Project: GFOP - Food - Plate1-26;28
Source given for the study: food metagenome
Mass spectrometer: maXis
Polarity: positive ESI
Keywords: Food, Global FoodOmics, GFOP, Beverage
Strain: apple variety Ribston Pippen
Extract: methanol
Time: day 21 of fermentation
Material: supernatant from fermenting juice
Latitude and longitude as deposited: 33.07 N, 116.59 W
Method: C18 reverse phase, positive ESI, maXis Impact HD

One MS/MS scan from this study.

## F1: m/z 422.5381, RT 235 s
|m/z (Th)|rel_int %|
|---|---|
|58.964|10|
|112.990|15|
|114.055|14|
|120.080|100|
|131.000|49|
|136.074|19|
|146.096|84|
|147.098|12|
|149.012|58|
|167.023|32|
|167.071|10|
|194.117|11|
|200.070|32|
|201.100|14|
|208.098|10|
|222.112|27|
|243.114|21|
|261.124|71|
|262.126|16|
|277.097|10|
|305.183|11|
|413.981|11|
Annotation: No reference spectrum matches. No confident formula. Fragments with one fitting formula: 167.071 C9H11O3+, 146.096 C10H12N+, 120.080 C8H10N+, 114.055 C5H8NO2+.
